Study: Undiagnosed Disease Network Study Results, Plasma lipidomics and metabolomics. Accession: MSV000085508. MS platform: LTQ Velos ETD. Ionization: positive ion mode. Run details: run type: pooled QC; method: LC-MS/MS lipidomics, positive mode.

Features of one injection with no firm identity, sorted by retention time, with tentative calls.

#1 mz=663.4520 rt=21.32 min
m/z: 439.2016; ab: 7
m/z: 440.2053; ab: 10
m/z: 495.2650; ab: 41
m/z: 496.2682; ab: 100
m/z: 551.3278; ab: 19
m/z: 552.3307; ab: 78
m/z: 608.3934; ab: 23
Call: [M+H]+ of C42H63O4P, probably Tris(2,4-di-tert-butylphenyl)phosphate, CC(C)(C)c1ccc(OP(=O)(Oc2ccc(C(C)(C)C)cc2C(C)(C)C)Oc2ccc(C(C)(C)C)cc2C(C)(C)C)c(C(C)(C)C)c1. Much of the strong signal is not assigned to this ion.

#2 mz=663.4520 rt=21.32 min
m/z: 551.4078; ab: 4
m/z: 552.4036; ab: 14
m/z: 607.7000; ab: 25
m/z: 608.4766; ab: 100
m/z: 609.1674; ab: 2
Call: Composition C42H64O4P+; not identified further. A better scan would help confirm this.

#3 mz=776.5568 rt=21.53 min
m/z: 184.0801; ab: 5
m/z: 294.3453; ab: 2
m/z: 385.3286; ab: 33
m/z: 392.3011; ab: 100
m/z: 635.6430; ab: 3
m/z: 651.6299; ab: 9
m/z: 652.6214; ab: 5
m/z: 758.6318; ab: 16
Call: Ion formula probably C45H79NO7P+. A better scan would help confirm this.

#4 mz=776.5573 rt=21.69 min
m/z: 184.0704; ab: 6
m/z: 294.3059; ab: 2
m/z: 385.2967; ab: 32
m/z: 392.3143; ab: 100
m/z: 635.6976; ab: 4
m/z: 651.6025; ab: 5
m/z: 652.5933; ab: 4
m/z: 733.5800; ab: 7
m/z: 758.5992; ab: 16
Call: Composition C45H79NO7P+; not identified further. Likely class: Glycerophospholipids. A better scan would help confirm this.
Fragment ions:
  392.3143 C24H42NO3+
  385.2967 C25H39NO2+•

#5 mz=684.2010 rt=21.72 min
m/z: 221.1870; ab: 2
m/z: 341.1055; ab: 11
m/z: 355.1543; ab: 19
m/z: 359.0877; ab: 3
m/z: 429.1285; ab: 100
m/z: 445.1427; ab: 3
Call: Reads as siloxane background ion. A better scan would help confirm this.

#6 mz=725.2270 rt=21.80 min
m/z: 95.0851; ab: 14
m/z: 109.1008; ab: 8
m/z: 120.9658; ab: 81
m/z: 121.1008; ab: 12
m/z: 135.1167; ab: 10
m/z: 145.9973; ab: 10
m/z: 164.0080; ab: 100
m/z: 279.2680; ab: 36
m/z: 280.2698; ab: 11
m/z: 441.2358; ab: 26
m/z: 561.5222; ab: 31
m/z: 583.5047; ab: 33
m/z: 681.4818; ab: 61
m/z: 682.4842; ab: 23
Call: Ion formula probably C33H41O18+. A better scan would help confirm this. Much of the strong signal is not assigned to this ion.

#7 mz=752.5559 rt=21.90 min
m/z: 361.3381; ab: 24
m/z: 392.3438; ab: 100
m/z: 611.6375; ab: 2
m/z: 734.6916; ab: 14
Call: Ion formula probably C43H79NO7P+. A better scan would help confirm this.

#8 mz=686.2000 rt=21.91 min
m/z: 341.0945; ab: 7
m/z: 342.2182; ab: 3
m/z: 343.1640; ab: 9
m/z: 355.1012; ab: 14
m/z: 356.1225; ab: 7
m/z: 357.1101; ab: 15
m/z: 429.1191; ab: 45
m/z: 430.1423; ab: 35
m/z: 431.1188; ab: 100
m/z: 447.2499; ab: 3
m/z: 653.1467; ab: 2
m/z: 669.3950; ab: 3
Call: Reads as siloxane background ion. A better scan would help confirm this.

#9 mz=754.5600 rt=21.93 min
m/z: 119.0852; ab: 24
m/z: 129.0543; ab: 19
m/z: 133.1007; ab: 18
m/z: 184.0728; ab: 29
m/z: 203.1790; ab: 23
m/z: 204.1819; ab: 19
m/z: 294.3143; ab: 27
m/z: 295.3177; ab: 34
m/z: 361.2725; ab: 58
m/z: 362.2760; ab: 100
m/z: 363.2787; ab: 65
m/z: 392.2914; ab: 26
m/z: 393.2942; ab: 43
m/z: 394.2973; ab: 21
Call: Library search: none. No formula scored well. Fragments with one fitting formula: 133.1007 C10H13+, 129.0543 C6H9O3+, 119.0852 C9H11+.

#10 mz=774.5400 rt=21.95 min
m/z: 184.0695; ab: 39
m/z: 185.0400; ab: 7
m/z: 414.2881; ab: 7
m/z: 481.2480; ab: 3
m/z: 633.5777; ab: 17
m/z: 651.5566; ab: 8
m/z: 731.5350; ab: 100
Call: Ion formula probably C45H77NO7P+.
Fragment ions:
  731.5350 C44H76O6P+ (HNCO lost)

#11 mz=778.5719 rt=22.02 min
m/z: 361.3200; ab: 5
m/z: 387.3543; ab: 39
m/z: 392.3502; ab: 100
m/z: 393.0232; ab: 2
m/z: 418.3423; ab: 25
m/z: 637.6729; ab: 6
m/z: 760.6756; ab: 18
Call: Ion formula probably C45H81NO7P+. Likely class: Glycerophospholipids. A better scan would help confirm this.
Fragment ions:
  418.3423 C23H49NO3P+
  392.3502 C25H46NO2+

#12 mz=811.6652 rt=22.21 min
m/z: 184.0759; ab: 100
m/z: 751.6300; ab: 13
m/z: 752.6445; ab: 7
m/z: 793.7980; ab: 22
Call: C47H92N2O6P+; most likely C47H91N2O6P as [M+H]+. No structure assigned. Likely class: Sphingolipids.
Fragment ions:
  184.0759 C12H10NO+

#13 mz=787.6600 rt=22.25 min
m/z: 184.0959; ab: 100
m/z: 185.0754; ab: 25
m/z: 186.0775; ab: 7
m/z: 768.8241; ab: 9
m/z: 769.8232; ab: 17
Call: A weak lead: SM 40:2;O2, C45H89N2O6P, [M+H]+. The selected precursor is its M+2 isotope peak.

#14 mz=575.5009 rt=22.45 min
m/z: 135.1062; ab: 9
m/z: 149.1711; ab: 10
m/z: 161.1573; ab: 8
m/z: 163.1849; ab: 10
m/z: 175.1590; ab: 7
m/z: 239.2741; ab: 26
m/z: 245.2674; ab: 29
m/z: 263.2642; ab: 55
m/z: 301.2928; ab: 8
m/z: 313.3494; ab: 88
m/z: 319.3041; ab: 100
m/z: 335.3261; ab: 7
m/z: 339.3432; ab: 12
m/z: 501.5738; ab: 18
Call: Ion formula probably C37H67O4+.

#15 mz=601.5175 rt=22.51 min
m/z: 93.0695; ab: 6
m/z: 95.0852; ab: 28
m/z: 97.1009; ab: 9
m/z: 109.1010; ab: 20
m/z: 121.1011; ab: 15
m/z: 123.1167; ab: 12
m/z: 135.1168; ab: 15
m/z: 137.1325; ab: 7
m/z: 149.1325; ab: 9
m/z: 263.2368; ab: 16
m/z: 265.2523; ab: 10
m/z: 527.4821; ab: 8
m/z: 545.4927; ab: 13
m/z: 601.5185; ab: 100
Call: Ion formula probably C39H69O4+.
Fragment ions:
  601.5185 C39H69O4+ precursor
  545.4927 C36H65O3+ (C3H4O lost)
  527.4821 C36H63O2+ (C3H6O2 lost)
  265.2523 C18H33O+
  263.2368 C18H31O+
  149.1325 C11H17+
  137.1325 C10H17+
  135.1168 C10H15+
  123.1167 C9H15+
  121.1011 C9H13+
  109.1010 C8H13+
  97.1009 C7H13+
  95.0852 C7H11+
  93.0695 C7H9+

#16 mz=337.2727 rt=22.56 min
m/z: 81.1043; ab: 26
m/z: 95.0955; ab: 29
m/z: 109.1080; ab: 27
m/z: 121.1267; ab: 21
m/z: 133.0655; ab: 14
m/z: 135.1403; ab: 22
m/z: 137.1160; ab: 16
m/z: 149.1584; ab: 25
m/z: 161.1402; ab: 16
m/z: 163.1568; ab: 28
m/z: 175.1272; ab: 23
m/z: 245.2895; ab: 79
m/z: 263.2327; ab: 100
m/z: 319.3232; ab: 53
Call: Ion formula probably C21H37O3+. Much of the strong signal is not assigned to this ion.

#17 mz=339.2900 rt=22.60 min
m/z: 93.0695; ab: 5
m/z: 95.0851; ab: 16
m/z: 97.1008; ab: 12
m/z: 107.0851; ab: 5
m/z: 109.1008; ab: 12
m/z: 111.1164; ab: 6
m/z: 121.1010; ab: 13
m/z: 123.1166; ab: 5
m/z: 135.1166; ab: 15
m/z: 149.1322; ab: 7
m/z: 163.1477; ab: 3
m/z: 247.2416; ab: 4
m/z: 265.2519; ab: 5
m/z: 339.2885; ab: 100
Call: C21H39O3+; most likely C21H40O4 as [M+H-H2O]+. No structure assigned.
Fragment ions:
  339.2885 C21H39O3+ precursor
  265.2519 C18H33O+ (C3H6O2 lost)
  247.2416 C18H31+ (C3H8O3 lost)
  163.1477 C12H19+
  149.1322 C11H17+
  135.1166 C10H15+
  123.1166 C9H15+
  121.1010 C9H13+
  111.1164 C8H15+
  109.1008 C8H13+
  107.0851 C8H11+
  97.1008 C7H13+
  95.0851 C7H11+
  93.0695 C7H9+

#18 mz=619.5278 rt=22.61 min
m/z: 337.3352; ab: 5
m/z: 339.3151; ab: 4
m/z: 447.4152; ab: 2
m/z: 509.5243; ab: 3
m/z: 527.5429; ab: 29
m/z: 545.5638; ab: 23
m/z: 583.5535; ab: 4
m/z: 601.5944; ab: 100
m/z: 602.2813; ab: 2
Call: Reads as inorganic or metal-containing ion.

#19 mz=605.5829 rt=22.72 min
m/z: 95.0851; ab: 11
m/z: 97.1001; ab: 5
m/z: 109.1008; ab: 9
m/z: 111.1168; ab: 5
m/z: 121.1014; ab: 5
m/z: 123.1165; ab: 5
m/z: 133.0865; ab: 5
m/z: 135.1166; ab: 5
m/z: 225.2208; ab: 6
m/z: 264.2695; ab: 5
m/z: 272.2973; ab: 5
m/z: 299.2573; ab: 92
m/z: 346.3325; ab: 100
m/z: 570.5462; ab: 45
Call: Reads as inorganic or metal-containing ion. A better scan would help confirm this.

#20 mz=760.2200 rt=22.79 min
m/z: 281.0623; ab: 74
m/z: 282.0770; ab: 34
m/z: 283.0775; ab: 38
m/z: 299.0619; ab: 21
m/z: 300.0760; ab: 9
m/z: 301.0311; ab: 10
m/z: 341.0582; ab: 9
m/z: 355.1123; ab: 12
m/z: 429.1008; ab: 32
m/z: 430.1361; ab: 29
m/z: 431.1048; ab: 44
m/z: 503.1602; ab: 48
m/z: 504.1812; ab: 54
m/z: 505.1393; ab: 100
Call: Reads as siloxane background ion. A better scan would help confirm this.

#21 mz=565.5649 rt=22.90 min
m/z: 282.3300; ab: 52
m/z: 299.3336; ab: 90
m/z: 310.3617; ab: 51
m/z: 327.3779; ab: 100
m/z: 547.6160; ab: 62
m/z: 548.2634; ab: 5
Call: Composition C36H73N2O2+; not identified further. A better scan would help confirm this.

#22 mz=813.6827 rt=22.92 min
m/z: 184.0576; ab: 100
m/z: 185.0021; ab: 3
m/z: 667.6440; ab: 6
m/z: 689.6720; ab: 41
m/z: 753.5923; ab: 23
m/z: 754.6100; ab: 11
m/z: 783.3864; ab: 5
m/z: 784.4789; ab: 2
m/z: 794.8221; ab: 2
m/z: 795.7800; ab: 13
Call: Ion formula probably C47H94N2O6P+. A better scan would help confirm this. Much of the strong signal is not assigned to this ion.

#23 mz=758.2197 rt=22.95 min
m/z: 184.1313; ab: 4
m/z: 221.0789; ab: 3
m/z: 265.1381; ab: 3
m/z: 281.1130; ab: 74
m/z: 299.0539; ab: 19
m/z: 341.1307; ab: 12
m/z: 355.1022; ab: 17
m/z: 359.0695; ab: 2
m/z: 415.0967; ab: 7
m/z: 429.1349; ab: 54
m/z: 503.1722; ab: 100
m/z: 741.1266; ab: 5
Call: Reads as siloxane background ion. A better scan would help confirm this.

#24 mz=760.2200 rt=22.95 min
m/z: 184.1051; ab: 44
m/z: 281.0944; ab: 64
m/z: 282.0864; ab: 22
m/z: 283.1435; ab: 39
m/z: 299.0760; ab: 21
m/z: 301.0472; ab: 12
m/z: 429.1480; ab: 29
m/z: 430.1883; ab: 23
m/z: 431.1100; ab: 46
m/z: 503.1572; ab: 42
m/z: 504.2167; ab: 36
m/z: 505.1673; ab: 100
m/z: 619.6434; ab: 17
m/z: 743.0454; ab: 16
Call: Reads as siloxane background ion. A better scan would help confirm this.

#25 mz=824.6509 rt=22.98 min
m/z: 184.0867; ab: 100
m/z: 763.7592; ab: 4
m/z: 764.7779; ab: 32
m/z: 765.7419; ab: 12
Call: Ion formula probably C48H91NO7P+. A better scan would help confirm this.

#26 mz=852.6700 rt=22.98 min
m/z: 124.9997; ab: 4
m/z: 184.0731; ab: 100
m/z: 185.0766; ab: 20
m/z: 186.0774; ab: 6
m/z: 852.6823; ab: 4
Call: A weak lead: PC O-42:5, C50H92NO7P, [M+H]+. The selected precursor is its M+2 isotope peak.

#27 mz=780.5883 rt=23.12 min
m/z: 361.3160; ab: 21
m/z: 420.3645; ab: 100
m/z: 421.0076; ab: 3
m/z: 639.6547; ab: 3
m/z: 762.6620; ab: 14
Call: Ion formula probably C45H83NO7P+. A better scan would help confirm this.

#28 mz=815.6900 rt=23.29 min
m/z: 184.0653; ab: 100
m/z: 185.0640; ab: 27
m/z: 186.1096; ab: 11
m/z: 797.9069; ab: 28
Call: A weak lead: SM 42:2;O2, C47H93N2O6P, [M+H]+. The selected precursor is its M+2 isotope peak.

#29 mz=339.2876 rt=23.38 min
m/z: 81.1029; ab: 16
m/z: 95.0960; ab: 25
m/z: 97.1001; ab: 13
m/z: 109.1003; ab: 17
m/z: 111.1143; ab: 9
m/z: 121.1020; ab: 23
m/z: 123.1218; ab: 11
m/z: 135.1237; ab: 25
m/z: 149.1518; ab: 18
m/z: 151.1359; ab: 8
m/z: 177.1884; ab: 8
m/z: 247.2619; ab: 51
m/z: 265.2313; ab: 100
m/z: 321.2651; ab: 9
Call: Composition C21H39O3+; not identified further. A better scan would help confirm this.
